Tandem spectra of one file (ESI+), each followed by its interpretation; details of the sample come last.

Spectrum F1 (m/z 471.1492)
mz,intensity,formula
469.1482,36,
377.1126,29,
349.1432,34,
326.1056,43,
325.0912,222,C15H17O8+
259.1016,42,C8H19O9+
246.1170,28,
245.1180,161,
243.0990,90,
231.0844,32,
230.0915,131,
229.0855,999,C14H13O3+
227.0664,28,
214.0571,39,
211.0787,49,
189.0562,94,
188.0683,97,
164.0435,51,
163.0378,455,C9H7O3+
158.0656,28,
147.0416,46,
83.0509,31,
Identity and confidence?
Likely formula C21H26O12 ([M+H]+, ion C21H27O12+). A better scan would help confirm this. It comes off at 63 s.
Possible structures for C21H26O12 [M+H]+ (probability): 42% CC1OC(OCC2OC(Oc3ccc4ccc(=O)oc4c3)C(O)C(O)C2O)C(O)C(O)C1O | 7% CC1OC(OC2C(Oc3ccc4ccc(=O)oc4c3)OC(CO)C(O)C2O)C(O)C(O)C1O | 51% something else

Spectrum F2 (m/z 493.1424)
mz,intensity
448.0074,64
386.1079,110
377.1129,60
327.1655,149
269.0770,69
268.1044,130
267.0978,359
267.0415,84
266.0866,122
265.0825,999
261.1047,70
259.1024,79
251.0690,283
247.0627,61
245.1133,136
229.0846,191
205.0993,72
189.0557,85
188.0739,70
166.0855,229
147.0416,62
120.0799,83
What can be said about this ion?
Tentative formulas, best first: C20H26N2NaO11+, score 0.22. By mass alone: 120.0799 C8H10N+. It comes off at 50 s.

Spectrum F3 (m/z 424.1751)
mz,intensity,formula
387.0783,31,
305.0355,31,
281.0766,45,
278.3463,29,
261.1141,36,
260.1011,76,
259.0956,456,C15H15O4+
251.0721,30,
230.0538,32,
229.0530,51,
205.0967,45,
205.0464,38,
197.0662,35,
189.0563,45,
185.0414,35,
167.0907,71,
166.0863,999,C9H12NO2+
161.1321,30,
150.0895,43,
146.0591,42,C9H8NO+
121.0812,29,
120.0811,470,C8H10N+
Which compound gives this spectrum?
Likely formula C24H25NO6 ([M+H]+, ion C24H26NO6+). It comes off at 48 s.

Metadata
Organism or sample type: Citrus sinensis
MS platform: maXis 4G
Preparation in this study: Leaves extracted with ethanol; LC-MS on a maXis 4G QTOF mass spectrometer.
Material: leaf
Method: maXis 4G LC-MS
Extract: ethanol
Data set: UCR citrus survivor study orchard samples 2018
